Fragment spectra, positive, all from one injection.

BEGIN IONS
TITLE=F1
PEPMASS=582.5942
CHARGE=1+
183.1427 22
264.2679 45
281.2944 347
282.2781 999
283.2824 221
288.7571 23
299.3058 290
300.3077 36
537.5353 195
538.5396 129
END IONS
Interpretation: Ion formula probably C36H76N3O2+. It comes off at 752 s.

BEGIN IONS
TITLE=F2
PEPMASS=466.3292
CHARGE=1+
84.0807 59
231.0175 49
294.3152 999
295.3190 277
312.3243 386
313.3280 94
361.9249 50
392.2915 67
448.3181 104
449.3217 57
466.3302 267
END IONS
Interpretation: Ion C23H49NO6P+, likely [M+H]+ of C23H48NO6P; structure open. Class: Glycerophospholipids. A better scan would help confirm this. Confidence 0.91. It comes off at 247 s.
Assigned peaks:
- 466.3302: C23H49NO6P+ (precursor)
- 448.3181: C23H47NO5P+ (H2O lost)
- 392.2915: C20H43NO4P+ (C3H6O2 lost)
- 294.3152: C20H40N+
- 84.0807: C5H10N+

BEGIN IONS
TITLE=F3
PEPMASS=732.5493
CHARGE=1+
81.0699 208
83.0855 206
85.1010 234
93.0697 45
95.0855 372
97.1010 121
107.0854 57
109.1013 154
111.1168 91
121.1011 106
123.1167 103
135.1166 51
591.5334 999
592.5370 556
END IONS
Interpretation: Low-mass fragments fit 135.1166 C10H15+, 123.1167 C9H15+, 121.1011 C9H13+, 111.1168 C8H15+, 109.1013 C8H13+, 107.0854 C8H11+, 97.1010 C7H13+, 95.0855 C7H11+, 85.1010 C6H13+, 83.0855 C6H11+, 81.0699 C6H9+. It comes off at 224 s.

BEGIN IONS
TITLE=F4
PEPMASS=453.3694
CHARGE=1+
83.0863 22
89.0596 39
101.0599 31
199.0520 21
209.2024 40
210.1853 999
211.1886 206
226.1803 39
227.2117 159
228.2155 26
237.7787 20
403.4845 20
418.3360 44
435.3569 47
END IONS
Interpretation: Ion formula probably C26H49N2O4+. A better scan would help confirm this. Confidence 0.82. It comes off at 45 s.
Assigned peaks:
- 435.3569: C26H47N2O3+ (H2O lost)
- 227.2117: C13H27N2O+
- 210.1853: C13H24NO+

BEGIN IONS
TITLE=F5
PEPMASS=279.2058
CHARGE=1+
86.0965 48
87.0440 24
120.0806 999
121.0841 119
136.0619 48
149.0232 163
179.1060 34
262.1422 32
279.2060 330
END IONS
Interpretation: Ion formula probably C16H27N2O2+. A better scan would help confirm this. Confidence 0.61. It comes off at 219 s.
Assigned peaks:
- 279.2060: C16H27N2O2+ (precursor)
- 120.0806: C8H10N+
- 86.0965: C5H12N+

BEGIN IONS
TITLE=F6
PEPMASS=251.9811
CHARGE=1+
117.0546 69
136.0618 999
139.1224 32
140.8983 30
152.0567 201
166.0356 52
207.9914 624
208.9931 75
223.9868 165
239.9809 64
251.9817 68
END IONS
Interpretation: Losses from the precursor: CO to 223.9868, CO2 to 207.9914. It comes off at 187 s.

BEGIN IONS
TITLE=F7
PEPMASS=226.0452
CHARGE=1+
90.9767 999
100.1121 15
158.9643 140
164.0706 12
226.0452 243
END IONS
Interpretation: Reads as inorganic or metal-containing ion. Confidence 0.65. It comes off at 277 s.

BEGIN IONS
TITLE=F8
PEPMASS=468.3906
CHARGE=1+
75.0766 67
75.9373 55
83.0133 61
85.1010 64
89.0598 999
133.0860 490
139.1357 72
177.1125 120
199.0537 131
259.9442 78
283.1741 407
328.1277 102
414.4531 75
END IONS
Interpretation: Ion C24H54NO7+, likely [M+NH4]+ of C24H50O7; structure open. Class: Organooxygen compounds. Confidence 0.81. It comes off at 46 s.
Assigned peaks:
- 283.1741: C12H27O7+
- 85.1010: C6H13+
- 83.0133: C4H3O2+
Ranked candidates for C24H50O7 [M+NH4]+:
- Hexaethylene glycol monododecyl ether, CCCCCCCCCCCCOCCOCCOCCOCCOCCOCCO 38%
- CCCCCCCCCCC(C)OCCOCCOCCOCCOCCOCCO (in silico) 5%
- other 57%

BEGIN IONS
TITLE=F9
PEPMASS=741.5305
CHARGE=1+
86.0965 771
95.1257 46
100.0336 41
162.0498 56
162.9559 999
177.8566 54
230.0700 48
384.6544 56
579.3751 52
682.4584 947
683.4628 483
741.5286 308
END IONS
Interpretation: Losses from the precursor: C3H9N to 682.4584. Low-mass fragments fit 86.0965 C5H12N+. It comes off at 285 s.

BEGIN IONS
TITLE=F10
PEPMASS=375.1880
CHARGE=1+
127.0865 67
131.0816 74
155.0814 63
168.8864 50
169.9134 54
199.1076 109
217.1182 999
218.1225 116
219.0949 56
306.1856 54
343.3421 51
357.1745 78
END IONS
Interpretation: Ion C15H27N4O7+, likely [M+H]+ of C15H26N4O7; structure open. Class: Polypeptides. Confidence 0.87. It comes off at 337 s.
Assigned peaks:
- 217.1182: C9H17N2O4+
- 199.1076: C9H15N2O3+
- 155.0814: C7H11N2O2+
- 131.0816: C5H11N2O2+
- 127.0865: C6H11N2O+
Ranked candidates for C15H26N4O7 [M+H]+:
- CC(O)C(NC(=O)C1CCCN1C(=O)C(NC(=O)CN)C(C)O)C(=O)O (in silico) 7%
- CC(O)C(N)C(=O)NCC(=O)N1CCCC1C(=O)NC(C(=O)O)C(C)O (in silico) 4%
- other 89%

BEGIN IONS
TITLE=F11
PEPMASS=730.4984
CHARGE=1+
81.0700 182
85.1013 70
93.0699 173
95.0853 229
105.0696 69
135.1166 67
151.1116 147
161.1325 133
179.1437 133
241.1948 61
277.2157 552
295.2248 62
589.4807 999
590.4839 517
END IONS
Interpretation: Losses from the precursor: C2H8NO4P to 589.4807. Low-mass fragments fit 161.1325 C12H17+, 151.1116 C10H15O+, 135.1166 C10H15+, 105.0696 C8H9+, 95.0853 C7H11+, 93.0699 C7H9+, 85.1013 C6H13+, 81.0700 C6H9+. It comes off at 227 s.

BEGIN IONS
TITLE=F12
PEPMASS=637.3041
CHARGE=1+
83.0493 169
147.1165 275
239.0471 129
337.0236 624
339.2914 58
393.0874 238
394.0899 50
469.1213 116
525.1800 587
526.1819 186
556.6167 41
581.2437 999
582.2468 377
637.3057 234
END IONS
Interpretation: Ion formula probably C33H51O8P2+. Confidence 0.58. It comes off at 37 s.
Assigned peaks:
- 637.3057: C33H51O8P2+ (precursor)
- 581.2437: C29H43O8P2+ (C4H8 lost)
- 525.1800: C25H35O8P2+
- 393.0874: C15H23O8P2+
- 337.0236: C11H15O8P2+
- 239.0471: C11H12O4P+
- 147.1165: C11H15+
- 83.0493: C5H7O+
Ranked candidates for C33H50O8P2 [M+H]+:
- CC(C)(C)c1ccc(OP2(=O)OCC3(CO2)COP(=O)(Oc2ccc(C(C)(C)C)cc2C(C)(C)C)OC3)c(C(C)(C)C)c1 47%
- other 53%

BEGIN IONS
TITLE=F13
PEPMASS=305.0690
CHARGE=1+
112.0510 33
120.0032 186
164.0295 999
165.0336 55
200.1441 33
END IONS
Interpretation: Ranked ion formulas (unconfirmed): C12H17O7S+ 0.77. Top candidate: [M+H]+ of C12H16O7S. It comes off at 299 s.

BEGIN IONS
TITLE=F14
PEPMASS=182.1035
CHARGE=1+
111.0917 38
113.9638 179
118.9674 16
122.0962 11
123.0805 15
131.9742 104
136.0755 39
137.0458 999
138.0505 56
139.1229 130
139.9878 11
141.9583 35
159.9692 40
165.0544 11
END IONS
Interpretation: Losses from the precursor: C2H7N to 137.0458. Low-mass fragments fit 137.0458 C5H5N4O+. It comes off at 107 s.

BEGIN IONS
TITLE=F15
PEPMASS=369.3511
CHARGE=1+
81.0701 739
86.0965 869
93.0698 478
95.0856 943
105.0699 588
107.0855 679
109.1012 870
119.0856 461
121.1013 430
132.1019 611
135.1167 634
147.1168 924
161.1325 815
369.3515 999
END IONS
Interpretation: Low-mass fragments fit 161.1325 C12H17+, 147.1168 C11H15+, 135.1167 C10H15+, 132.1019 C6H14NO2+, 121.1013 C9H13+, 119.0856 C9H11+, 109.1012 C8H13+, 107.0855 C8H11+, 105.0699 C8H9+, 95.0856 C7H11+, 93.0698 C7H9+, 86.0965 C5H12N+, 81.0701 C6H9+. It comes off at 30 s.

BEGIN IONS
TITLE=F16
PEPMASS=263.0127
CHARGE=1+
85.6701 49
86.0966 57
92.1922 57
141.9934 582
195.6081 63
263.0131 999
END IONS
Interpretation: [M+Na]+ of C6H12N2O4S2, probably Cystine, NC(CSSCC(N)C(=O)O)C(=O)O. Another ion of the same compound would help confirm this. Confidence 0.85. It comes off at 370 s.
Assigned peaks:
- 263.0131: C6H12N2NaO4S2+ (precursor)
- 141.9934: C3H5NNaO2S+
- 86.0966: C5H12N+

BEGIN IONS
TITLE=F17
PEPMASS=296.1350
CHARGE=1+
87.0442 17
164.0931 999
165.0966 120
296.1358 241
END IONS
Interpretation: [M+H]+ of C12H17N5O4; a weak lead is N6,N6-Dimethyladenosine, CN(C)c1ncnc2c1ncn2C1OC(CO)C(O)C1O or something close to it. Confidence 0.52. It comes off at 41 s.
Assigned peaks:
- 296.1358: C12H18N5O4+ (precursor)
- 164.0931: C7H10N5+
Ranked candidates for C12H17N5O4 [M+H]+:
- N6,N6-Dimethyladenosine, CN(C)c1ncnc2c1ncn2C1OC(CO)C(O)C1O 41%
- other 59%

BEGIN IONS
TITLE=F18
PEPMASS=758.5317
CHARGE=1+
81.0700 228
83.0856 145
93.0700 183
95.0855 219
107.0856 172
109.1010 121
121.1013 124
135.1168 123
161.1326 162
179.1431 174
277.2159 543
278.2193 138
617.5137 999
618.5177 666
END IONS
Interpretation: Ion formula probably C41H77NO9P+. Confidence 0.77. It comes off at 225 s.
Assigned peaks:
- 617.5137: C39H69O5+
- 277.2159: C18H29O2+
- 179.1431: C12H19O+
- 161.1326: C12H17+
- 135.1168: C10H15+
- 121.1013: C9H13+
- 109.1010: C8H13+
- 107.0856: C8H11+
- 95.0855: C7H11+
- 93.0700: C7H9+
- 83.0856: C6H11+
- 81.0700: C6H9+

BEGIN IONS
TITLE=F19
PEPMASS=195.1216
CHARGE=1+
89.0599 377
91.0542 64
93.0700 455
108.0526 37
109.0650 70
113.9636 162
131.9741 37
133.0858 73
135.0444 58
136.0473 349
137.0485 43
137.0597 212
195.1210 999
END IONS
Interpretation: Losses from the precursor: C3H9N to 136.0473. Low-mass fragments fit 133.0858 C6H13O3+, 93.0700 C7H9+, 91.0542 C7H7+, 89.0599 C4H9O2+. It comes off at 738 s.

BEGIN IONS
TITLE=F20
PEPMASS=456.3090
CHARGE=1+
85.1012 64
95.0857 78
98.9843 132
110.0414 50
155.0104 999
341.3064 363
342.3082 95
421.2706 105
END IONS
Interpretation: Probably LPA 18:0, C21H43O7P, as [M+NH4]+. Confidence 0.79. It comes off at 240 s.
Assigned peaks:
- 421.2706: C21H42O6P+ (H2O + NH3 lost)
- 155.0104: C3H8O5P+
- 98.9843: H4O4P+
- 95.0857: C7H11+
- 85.1012: C6H13+

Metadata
Organism: Homo sapiens
Mass spectrometer: Q Exactive
This injection: material: sputum; method: HILIC positive DDA Q Exactive; clinical group: cystic fibrosis; extract: methanol, then water/methanol 4:1; treatment: tobramycin
Study: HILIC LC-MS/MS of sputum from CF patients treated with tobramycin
Tags: Cystic fibrosis, HILIC, Sputum
Accession: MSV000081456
